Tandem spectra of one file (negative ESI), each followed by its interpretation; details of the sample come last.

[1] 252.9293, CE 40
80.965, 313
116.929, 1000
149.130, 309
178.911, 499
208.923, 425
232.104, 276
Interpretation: Reads as inorganic or metal-containing ion. Estimated probability 0.80. The spectrum may be mixed. tR 795 s.

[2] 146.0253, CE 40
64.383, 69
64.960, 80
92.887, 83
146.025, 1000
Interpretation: Ion formula probably C8H4NO2-. A better scan would help confirm this. tR 795 s.

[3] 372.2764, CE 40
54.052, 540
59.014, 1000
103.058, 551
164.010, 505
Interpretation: Ion formula probably C20H38NO5-. tR 794 s.

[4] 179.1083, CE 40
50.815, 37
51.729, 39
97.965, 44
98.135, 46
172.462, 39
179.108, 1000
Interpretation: Ion formula probably C11H15O2-. A better scan would help confirm this. tR 794 s.

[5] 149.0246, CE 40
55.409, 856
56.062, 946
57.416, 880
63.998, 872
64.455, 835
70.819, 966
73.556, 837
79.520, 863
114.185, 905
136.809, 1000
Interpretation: The ion is C8H5O3-. A better scan would help confirm this. Some main peaks are unassigned, so the spectrum may be mixed. tR 797 s.

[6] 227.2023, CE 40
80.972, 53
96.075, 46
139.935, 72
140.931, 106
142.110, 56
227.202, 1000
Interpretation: The ion is C14H27O2-. tR 796 s.

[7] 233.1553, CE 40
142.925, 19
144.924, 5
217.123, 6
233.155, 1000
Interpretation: The ion is C15H21O2-. A better scan would help confirm this. tR 796 s.

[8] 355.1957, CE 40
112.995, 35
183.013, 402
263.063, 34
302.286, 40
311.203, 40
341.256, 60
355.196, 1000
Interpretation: Ranked ion formulas (unconfirmed): C19H31O4S-, score 0.14. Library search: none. tR 796 s.

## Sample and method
Source: Mus musculus
Mass spectrometer: Thermo Q Exactive HF hybrid Orbitrap
Strain: FVB129 (wild-type control for FMR1)
Material: anterior cingulate cortex
Genotype: wild type
Run details: chromatography: Reversed phase; Thermo Hypersil GOLD aQ (100 x 2.1mm,1.9um); treatment: WT; sample source: Anterior Cingulate Cortex
Study: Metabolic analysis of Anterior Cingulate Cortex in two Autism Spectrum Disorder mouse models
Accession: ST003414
